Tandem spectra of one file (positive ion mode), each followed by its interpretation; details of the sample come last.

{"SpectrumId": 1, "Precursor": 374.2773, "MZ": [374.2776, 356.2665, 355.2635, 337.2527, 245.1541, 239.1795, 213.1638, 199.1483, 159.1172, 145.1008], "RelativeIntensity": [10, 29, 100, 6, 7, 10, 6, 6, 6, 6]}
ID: Small ions: 159.1172 C12H15+, 145.1008 C11H13+. No confident formula. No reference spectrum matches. It comes off at 4.5 min.

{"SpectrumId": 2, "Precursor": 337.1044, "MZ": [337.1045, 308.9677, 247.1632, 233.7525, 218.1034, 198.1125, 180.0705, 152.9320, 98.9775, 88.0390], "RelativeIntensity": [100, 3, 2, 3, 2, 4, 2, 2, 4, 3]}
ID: Best ion formula, uncertain: C18H18NaO5+. Another ion of the same compound would help confirm this. It comes off at 4.7 min.

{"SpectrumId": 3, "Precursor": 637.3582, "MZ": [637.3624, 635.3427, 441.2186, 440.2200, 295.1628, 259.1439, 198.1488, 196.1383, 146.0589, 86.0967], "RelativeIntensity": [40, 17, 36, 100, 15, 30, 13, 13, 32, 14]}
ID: Small ions: 86.0967 C5H12N+. No confident formula. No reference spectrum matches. It comes off at 4.7 min.

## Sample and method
Source: Homo sapiens
Mass spectrometer: impact
Study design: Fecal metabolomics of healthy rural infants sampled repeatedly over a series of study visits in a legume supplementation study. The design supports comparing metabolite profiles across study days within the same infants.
Clinical group: healthy
Extract: ethanol-water (9:1)
Method: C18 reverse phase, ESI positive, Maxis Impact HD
Material: feces
Time: day 6
Title: Malawi Legume Study
MassIVE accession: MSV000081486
